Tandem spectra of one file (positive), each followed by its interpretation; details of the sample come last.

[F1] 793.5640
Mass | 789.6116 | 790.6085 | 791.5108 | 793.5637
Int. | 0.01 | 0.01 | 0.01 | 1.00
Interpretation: Ion formula probably C40H82NaO13+. This ion alone may not settle the call. Observed at 458 s.

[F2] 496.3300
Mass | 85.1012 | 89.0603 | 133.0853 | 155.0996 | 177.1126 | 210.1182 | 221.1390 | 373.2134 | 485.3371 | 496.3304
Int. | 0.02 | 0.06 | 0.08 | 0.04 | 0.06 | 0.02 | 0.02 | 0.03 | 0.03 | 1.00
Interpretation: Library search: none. Formula: undetermined. Small ions: 89.0603 C4H9O2+, 85.1012 C6H13+. Observed at 453 s.

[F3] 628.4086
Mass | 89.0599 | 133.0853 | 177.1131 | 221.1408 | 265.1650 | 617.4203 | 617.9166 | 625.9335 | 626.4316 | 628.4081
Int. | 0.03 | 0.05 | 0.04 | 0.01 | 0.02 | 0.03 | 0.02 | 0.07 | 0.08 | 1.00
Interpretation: Ion formula probably C30H62NO10S+. A better scan would help confirm this. Observed at 447 s.

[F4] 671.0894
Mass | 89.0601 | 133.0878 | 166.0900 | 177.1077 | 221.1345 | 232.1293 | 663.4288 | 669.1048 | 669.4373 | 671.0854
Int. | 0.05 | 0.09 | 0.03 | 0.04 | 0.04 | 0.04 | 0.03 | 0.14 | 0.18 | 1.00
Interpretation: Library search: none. Formula: undetermined. Small ions: 89.0601 C4H9O2+. Observed at 463 s.

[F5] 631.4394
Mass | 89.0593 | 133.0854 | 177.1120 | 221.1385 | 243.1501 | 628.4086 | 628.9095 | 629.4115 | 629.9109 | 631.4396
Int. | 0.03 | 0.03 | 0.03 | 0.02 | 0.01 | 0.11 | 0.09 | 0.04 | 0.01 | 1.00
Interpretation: Ion formula probably C32H64NaO10+. Observed at 442 s.

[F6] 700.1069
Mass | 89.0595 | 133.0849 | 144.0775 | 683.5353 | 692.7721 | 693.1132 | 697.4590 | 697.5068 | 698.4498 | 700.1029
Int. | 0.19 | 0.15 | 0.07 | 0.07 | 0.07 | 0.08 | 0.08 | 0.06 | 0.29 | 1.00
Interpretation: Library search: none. Formula: undetermined. Small ions: 89.0595 C4H9O2+. Observed at 460 s.

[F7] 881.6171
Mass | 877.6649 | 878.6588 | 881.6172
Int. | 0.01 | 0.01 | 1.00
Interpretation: Ion formula probably C44H90NaO15+. This ion alone may not settle the call. Observed at 453 s.

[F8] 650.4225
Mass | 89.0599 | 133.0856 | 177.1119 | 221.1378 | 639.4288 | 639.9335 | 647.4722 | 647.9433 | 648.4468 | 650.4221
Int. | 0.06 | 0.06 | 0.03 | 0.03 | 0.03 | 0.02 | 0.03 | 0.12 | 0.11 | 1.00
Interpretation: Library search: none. Formula: undetermined. Small ions: 133.0856 C6H13O3+, 89.0599 C4H9O2+. Observed at 444 s.

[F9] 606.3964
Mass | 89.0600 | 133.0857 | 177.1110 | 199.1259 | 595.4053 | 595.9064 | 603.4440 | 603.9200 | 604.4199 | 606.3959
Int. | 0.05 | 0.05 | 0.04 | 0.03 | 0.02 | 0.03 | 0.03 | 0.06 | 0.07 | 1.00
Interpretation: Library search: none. Formula: undetermined. Small ions: 133.0857 C6H13O3+, 89.0600 C4H9O2+. Observed at 447 s.

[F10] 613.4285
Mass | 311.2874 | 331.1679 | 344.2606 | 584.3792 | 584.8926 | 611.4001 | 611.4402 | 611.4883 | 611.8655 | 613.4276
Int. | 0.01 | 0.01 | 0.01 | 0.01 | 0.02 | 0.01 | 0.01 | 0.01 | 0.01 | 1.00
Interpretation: Composition C32H62NaO9+; not identified further. A better scan would help confirm this. Observed at 449 s.

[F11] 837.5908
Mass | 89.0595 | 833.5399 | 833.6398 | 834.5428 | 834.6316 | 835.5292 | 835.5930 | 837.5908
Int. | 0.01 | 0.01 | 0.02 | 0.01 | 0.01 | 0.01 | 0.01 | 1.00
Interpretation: Ion formula probably C42H86NaO14+. This ion alone may not settle the call. Observed at 454 s.

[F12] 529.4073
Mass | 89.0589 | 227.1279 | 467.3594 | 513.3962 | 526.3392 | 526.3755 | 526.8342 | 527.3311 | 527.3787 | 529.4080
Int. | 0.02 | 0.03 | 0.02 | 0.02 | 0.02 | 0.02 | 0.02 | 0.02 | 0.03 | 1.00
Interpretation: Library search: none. Formula: undetermined. Small ions: 89.0589 C4H9O2+. Observed at 459 s.

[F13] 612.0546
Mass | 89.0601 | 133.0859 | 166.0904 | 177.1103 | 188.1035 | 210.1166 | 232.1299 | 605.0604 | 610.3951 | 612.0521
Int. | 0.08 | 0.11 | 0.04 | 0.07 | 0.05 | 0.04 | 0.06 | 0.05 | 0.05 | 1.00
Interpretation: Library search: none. Formula: undetermined. Small ions: 133.0859 C6H13O3+, 89.0601 C4H9O2+. Observed at 465 s.

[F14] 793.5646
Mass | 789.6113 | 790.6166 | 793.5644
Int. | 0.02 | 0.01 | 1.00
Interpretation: Ion formula probably C40H82NaO13+. This ion alone may not settle the call. Observed at 456 s.

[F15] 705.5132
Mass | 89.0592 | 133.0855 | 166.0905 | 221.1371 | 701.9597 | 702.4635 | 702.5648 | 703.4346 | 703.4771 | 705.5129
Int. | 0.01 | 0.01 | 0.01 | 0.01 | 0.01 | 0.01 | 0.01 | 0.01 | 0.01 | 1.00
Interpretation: Ion formula probably C36H74NaO11+. This ion alone may not settle the call. Observed at 459 s.

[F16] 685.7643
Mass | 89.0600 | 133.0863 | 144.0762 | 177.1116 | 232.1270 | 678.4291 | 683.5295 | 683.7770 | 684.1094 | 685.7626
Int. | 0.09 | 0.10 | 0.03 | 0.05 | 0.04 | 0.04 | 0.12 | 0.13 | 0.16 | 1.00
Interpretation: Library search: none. Formula: undetermined. Small ions: 144.0762 C5H10N3O2+, 133.0863 C6H13O3+, 89.0600 C4H9O2+. Observed at 461 s.

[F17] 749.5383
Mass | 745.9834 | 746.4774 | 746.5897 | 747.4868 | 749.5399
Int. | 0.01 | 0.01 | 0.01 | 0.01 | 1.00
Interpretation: Ion formula probably C38H78NaO12+. This ion alone may not settle the call. Observed at 457 s.

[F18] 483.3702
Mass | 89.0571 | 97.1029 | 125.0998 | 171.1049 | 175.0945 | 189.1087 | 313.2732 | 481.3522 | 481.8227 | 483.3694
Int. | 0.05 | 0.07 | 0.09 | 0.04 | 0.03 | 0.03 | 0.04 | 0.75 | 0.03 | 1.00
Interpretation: Ion formula probably C28H51O6+. A better scan would help confirm this. Observed at 456 s.

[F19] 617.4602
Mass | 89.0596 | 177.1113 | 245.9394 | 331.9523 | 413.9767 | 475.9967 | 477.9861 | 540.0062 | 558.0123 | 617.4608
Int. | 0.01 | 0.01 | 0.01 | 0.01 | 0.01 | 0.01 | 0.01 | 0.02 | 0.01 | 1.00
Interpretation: Ion formula probably C32H66NaO9+. This ion alone may not settle the call. Observed at 462 s.

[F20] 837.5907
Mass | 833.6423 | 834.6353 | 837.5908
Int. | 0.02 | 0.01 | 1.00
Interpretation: Ion formula probably C42H86NaO14+. This ion alone may not settle the call. Observed at 455 s.

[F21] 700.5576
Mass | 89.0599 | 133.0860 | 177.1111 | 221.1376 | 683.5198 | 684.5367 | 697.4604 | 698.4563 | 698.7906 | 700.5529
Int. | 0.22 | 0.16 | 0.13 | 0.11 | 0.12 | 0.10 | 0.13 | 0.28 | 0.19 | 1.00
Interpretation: Fragments: 221.1376 C10H21O5+, 177.1111 C8H17O4+, 133.0860 C6H13O3+, 89.0599 C4H9O2+. Ion formula probably C36H78NO11+. Observed at 459 s.

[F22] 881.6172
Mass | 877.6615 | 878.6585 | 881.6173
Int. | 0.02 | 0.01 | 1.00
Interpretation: Ion formula probably C44H90NaO15+. This ion alone may not settle the call. Observed at 454 s.

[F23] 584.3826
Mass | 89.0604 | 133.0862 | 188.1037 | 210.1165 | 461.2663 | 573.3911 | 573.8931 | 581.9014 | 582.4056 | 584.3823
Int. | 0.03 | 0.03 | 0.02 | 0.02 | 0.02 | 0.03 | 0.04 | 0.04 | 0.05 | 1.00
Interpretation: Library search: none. Formula: undetermined. Small ions: 133.0862 C6H13O3+. Observed at 449 s.

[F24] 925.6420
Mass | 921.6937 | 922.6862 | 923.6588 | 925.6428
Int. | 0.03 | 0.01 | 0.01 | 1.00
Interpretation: Ion formula probably C46H94NaO16+. This ion alone may not settle the call. Observed at 452 s.

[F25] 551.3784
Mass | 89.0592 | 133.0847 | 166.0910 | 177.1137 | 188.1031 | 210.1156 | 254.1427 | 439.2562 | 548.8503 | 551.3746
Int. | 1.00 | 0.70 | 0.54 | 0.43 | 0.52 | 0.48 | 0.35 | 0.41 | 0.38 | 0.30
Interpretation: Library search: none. Formula: undetermined. Small ions: 89.0592 C4H9O2+. Observed at 448 s.

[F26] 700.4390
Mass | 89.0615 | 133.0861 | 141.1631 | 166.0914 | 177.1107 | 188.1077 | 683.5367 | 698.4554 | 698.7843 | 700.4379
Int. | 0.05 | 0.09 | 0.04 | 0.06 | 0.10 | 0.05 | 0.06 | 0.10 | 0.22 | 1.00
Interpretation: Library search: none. Formula: undetermined. Small ions: 141.1631 C10H21+, 133.0861 C6H13O3+. Observed at 462 s.

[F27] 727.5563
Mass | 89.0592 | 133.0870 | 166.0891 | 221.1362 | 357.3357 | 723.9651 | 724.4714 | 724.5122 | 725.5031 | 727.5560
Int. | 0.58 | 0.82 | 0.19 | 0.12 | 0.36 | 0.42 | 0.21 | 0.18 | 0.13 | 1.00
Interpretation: Fragment formulas: 357.3357 C22H45O3+, 89.0592 C4H9O2+. C38H79O12+; most likely C38H78O12 as [M+H]+. No structure assigned. Observed at 458 s.

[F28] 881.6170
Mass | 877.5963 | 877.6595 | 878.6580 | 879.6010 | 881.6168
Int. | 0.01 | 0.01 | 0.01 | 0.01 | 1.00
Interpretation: Ion formula probably C44H90NaO15+. This ion alone may not settle the call. Observed at 453 s.

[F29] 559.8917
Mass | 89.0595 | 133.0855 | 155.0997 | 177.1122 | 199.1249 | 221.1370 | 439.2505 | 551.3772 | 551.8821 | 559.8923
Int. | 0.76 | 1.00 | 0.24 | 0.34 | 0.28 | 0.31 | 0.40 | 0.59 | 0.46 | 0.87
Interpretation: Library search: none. Formula: undetermined. Small ions: 133.0855 C6H13O3+, 89.0595 C4H9O2+. Observed at 449 s.

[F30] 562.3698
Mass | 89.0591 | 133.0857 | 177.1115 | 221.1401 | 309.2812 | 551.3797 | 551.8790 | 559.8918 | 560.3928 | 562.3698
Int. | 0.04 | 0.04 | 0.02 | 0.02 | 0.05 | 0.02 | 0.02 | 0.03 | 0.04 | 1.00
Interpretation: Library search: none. Formula: undetermined. Small ions: 133.0857 C6H13O3+, 89.0591 C4H9O2+. Observed at 450 s.

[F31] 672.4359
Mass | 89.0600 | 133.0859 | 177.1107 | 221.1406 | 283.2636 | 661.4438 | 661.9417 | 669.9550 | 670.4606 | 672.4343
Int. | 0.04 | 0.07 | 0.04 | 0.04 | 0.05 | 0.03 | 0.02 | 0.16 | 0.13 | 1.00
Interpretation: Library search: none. Formula: undetermined. Small ions: 133.0859 C6H13O3+, 89.0600 C4H9O2+. Observed at 443 s.

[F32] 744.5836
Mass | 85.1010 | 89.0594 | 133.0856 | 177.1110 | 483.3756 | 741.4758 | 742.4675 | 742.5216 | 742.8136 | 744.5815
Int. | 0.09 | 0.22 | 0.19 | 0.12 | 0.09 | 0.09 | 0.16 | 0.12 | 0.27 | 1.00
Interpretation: Fragments: 177.1110 C8H17O4+, 133.0856 C6H13O3+, 89.0594 C4H9O2+, 85.1010 C6H13+. C38H82NO12+; most likely C38H78O12 as [M+NH4]+. No structure assigned. Observed at 457 s.
Candidates for C38H78O12 [M+NH4]+, with the chance of each: CCCCCCCCCCCCCCCCOCCOCCOCCOCCOCCOCCOCCOCCOCCOCCOCCO, p=53%; not listed, p=47%

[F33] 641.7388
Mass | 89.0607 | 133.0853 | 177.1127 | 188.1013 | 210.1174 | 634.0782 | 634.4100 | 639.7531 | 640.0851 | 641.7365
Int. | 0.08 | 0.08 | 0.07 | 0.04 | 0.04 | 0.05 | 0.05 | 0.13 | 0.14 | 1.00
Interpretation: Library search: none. Formula: undetermined. Observed at 464 s.

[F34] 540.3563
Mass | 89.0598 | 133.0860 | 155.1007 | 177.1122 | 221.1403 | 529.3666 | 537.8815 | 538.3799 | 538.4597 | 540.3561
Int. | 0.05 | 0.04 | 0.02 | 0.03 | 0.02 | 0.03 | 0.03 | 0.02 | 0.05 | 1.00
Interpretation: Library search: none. Formula: undetermined. Small ions: 133.0860 C6H13O3+, 89.0598 C4H9O2+. Observed at 451 s.
